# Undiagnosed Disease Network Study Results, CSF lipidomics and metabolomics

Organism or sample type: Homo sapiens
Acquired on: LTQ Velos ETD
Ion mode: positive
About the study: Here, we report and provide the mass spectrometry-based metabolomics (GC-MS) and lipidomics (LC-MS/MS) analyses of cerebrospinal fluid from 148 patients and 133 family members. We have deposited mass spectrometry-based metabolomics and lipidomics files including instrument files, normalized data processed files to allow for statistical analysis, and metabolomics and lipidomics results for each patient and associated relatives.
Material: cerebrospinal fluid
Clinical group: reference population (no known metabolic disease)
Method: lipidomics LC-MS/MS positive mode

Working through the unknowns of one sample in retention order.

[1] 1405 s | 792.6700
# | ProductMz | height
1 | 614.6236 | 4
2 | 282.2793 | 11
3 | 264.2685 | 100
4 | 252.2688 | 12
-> Peaks explained: 282.2793 C18H36NO+, 264.2685 C18H34N+, 252.2688 C17H34N+. Likely the lipid HexCer 42:2;O2 (C48H91NO8, [M+H-H2O]+).

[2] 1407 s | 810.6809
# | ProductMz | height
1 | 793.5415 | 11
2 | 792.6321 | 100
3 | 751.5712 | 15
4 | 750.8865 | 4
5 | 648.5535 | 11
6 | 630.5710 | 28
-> Composition C48H92NO8+; not identified further. A better scan would help confirm this. Much of the strong signal is not assigned to this ion.

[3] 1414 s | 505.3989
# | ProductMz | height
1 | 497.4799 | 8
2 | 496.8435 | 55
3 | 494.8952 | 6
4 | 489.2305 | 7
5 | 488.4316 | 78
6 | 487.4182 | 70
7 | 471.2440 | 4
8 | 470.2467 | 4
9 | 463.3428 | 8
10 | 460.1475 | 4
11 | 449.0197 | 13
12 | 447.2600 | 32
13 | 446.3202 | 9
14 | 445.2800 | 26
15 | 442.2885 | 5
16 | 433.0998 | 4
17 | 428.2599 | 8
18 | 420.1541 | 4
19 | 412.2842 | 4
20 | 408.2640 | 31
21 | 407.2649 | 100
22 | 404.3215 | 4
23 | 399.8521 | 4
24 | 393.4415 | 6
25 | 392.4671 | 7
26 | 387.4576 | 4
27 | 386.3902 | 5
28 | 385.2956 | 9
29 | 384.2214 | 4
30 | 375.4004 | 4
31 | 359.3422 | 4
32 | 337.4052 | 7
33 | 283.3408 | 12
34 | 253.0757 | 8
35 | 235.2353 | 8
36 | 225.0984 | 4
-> Tentative composition C30H53N2O4+. A better scan would help confirm this. Much of the strong signal is not assigned to this ion.

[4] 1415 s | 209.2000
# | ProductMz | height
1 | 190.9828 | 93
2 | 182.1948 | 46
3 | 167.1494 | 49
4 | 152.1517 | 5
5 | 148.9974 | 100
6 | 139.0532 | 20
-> Tentative composition C13H25N2+. A better scan would help confirm this. Much of the strong signal is not assigned to this ion.

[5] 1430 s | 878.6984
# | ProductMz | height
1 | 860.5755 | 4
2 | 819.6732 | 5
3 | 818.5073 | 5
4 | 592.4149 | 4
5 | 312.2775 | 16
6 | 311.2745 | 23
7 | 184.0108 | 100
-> Fragment formulas: 592.4149 C34H59NO5P+, 311.2745 C23H35+. Tentative composition C52H97NO7P+. Much of the strong signal is not assigned to this ion.

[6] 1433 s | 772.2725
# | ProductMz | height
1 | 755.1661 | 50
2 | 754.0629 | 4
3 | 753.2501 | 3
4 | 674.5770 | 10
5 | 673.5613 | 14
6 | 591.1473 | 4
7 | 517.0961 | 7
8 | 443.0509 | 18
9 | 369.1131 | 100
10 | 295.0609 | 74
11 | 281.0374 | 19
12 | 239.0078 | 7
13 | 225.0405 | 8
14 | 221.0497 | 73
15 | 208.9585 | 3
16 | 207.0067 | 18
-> Reads as siloxane background ion. A better scan would help confirm this.

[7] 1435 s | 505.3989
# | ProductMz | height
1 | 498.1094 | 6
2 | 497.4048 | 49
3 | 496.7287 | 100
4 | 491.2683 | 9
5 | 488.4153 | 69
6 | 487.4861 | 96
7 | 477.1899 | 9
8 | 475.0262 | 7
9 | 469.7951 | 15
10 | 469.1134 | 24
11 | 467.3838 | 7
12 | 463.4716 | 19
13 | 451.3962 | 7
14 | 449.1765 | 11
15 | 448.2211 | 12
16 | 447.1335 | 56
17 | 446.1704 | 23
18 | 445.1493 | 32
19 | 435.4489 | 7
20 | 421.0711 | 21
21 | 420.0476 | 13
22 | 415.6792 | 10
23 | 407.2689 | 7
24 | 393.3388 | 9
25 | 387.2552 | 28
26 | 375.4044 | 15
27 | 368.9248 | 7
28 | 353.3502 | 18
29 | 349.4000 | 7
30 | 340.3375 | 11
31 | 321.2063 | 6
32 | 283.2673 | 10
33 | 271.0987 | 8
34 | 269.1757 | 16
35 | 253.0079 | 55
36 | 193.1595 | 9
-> Tentative composition C30H53N2O4+. A better scan would help confirm this.

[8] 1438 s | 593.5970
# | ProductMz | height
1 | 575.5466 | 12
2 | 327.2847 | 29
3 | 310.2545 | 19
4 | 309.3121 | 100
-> Composition C38H77N2O2+; not identified further. A better scan would help confirm this.

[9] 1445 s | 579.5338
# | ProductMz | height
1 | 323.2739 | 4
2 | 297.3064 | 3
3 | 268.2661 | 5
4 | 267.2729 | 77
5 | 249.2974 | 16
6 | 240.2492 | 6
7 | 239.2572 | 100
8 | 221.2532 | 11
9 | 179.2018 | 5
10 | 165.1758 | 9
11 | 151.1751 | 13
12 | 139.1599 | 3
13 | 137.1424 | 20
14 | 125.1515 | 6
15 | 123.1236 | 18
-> Composition C37H71O4+; not identified further. A better scan would help confirm this.

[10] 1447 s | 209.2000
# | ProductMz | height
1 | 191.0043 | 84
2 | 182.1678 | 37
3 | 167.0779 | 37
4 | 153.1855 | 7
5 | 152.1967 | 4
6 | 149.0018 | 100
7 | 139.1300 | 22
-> Tentative composition C13H25N2+. A better scan would help confirm this. Much of the strong signal is not assigned to this ion.

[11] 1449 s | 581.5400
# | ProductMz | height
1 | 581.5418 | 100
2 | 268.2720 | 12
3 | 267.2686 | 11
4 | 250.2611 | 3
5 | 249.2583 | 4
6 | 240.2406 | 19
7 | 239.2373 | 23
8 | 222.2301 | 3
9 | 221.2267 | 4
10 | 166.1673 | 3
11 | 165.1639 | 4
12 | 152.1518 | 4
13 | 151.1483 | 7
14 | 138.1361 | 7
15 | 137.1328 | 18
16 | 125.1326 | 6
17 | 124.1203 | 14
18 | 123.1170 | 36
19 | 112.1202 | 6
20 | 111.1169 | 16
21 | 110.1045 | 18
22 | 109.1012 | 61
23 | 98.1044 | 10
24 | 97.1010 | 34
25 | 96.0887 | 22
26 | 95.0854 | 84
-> Small ions: 123.1170 C9H15+, 109.1012 C8H13+, 95.0854 C7H11+. Formula: undetermined. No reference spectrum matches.

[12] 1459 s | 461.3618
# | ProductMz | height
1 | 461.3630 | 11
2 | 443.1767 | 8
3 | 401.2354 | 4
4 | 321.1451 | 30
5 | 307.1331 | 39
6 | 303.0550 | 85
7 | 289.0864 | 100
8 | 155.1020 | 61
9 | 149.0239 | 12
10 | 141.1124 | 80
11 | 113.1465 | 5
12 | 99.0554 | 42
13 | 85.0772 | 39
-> Composition C29H49O4+; not identified further. A better scan would help confirm this. Much of the strong signal is not assigned to this ion.

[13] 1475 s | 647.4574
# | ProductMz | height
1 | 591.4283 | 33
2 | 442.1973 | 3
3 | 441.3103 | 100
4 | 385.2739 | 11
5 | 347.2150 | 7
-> Composition C42H64O3P+; not identified further. A better scan would help confirm this.

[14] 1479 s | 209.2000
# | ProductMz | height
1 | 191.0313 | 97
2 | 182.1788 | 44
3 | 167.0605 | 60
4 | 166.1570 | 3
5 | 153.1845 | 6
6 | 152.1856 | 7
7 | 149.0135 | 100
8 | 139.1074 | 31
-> Tentative composition C13H25N2+. A better scan would help confirm this. Much of the strong signal is not assigned to this ion.

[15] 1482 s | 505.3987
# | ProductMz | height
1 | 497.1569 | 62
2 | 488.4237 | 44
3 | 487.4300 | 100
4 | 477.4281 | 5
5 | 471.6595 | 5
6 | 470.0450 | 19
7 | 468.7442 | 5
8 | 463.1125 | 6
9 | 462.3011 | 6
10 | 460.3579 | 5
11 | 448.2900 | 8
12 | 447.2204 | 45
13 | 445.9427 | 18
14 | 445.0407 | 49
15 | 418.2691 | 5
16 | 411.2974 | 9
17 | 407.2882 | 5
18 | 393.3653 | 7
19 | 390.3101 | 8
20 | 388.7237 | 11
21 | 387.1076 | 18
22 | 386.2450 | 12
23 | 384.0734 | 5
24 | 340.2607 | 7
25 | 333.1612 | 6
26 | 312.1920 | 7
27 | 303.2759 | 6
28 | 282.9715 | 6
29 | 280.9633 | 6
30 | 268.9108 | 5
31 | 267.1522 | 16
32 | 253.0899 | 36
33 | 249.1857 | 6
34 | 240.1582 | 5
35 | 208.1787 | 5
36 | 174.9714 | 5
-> Tentative composition C30H53N2O4+. A better scan would help confirm this. Much of the strong signal is not assigned to this ion.

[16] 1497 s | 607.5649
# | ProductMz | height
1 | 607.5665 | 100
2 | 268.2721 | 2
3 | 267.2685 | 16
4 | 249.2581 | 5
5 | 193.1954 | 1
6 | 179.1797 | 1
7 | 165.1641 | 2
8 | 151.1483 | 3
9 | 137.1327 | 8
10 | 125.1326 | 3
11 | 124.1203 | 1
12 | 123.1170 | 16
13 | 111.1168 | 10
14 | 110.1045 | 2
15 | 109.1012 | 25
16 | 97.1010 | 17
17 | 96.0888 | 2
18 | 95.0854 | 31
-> Assigned ions: 109.1012 C8H13+, 95.0854 C7H11+. Composition C39H75O4+; not identified further.
